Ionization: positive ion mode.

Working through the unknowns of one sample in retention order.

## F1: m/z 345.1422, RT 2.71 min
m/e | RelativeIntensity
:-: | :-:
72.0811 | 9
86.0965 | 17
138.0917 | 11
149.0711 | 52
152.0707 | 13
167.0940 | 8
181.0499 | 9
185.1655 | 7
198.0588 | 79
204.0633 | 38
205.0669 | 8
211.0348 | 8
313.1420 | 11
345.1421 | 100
Ion C16H22N2NaO5+, likely [M+Na]+ of C16H22N2O5; structure open. A better scan would help confirm this.
Fragment ions: 72.0811: C4H10N+; 86.0965: C5H12N+; 138.0917: C8H12NO+; 149.0711: C8H9N2O+; 152.0707: C8H10NO2+; 181.0499: C9H9O4+; 204.0633: C9H11NNaO3+; 211.0348: C8H7N2O5+; 345.1421: precursor

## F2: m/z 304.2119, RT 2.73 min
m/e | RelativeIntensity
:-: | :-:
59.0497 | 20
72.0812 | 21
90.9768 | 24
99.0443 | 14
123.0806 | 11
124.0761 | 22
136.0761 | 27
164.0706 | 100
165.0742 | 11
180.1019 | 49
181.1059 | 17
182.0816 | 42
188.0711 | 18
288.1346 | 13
Tentative composition C15H30NO5+. A better scan would help confirm this.
Fragment ions: 59.0497: C3H7O+; 99.0443: C5H7O2+; 123.0806: C8H11O+; 164.0706: C9H10NO2+

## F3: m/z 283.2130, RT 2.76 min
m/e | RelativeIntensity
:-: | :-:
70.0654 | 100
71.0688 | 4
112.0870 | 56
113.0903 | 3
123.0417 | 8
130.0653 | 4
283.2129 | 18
Formula candidates: C14H27N4O2+ (score 0.58, explains 63%). Top candidate: [M+H]+ of C14H26N4O2. Assuming C14H27N4O2+: assigned ions: 112.0870 C5H10N3+, 70.0654 C4H8N+. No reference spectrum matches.
